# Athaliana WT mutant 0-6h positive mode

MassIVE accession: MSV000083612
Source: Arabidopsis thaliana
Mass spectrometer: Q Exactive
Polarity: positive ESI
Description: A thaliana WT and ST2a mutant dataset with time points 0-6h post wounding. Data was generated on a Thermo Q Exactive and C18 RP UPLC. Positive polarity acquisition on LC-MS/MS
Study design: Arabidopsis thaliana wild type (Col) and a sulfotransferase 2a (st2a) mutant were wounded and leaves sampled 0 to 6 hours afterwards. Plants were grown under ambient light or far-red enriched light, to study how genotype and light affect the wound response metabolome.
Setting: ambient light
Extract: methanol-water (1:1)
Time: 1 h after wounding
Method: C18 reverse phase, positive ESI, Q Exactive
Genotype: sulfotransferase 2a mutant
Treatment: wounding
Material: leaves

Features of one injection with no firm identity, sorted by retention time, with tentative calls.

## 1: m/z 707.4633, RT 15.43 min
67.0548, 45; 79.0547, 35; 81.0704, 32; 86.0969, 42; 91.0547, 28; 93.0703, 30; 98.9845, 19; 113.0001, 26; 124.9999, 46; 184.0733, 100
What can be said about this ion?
Low-mass fragments fit 93.0703 C7H9+, 91.0547 C7H7+, 86.0969 C5H12N+, 81.0704 C6H9+, 79.0547 C6H7+, 67.0548 C5H7+. Commonly read as 91.0547 (benzyl or tropylium), though other structures fit.

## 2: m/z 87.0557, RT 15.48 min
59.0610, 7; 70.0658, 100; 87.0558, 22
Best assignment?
Low-mass fragments fit 59.0610 C2H7N2+.

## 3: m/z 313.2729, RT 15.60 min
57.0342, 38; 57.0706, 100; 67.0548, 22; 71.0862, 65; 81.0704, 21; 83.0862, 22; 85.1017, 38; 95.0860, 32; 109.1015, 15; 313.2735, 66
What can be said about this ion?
Likely the lipid MG 16:0 (C19H38O4, [M+H-H2O]+).
Assigned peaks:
  57.0342 C3H5O+
  57.0706 C4H9+
  67.0548 C5H7+
  71.0862 C5H11+
  81.0704 C6H9+
  83.0862 C6H11+
  85.1017 C6H13+
  95.0860 C7H11+
  109.1015 C8H13+
  313.2735 C19H37O3+ precursor
